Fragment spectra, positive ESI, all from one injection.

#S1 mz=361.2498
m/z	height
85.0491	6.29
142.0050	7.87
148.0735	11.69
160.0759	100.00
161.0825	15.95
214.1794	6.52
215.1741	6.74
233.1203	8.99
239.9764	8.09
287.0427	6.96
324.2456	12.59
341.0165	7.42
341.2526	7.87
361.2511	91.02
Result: Tentative composition C21H33N2O3+. Retention 2.9 min.
Peak formulas, by exact mass: 160.0759 C10H10NO+; 214.1794 C12H24NO2+ (loss of C9H9NO); 215.1741 C11H23N2O2+ (loss of C10H10O); 361.2511 C21H33N2O3+ precursor

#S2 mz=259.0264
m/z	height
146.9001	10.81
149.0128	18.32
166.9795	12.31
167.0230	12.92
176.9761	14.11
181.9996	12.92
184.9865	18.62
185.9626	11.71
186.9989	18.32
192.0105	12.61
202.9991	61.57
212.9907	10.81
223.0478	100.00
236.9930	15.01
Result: Likely iron adduct ion: FeC9H15O5+. This scan alone may not settle the call. Retention 3.2 min.

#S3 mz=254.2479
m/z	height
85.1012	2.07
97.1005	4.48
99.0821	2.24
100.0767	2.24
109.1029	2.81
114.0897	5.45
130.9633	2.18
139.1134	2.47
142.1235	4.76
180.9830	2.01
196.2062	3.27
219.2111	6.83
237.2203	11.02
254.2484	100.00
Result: Tentatively the lipid FA 16:1 amide (C16H31NO, [M+H]+). Retention 5.5 min.

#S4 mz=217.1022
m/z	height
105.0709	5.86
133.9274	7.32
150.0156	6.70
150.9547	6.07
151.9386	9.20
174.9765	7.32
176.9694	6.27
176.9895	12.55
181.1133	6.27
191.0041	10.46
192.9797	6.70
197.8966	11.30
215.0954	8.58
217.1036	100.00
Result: No formula scored well. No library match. Retention 15.0 min.

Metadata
Mass spectrometer: maXis
Sample: run type: pooled QC
Project: CalTech murine model autism study
Accession: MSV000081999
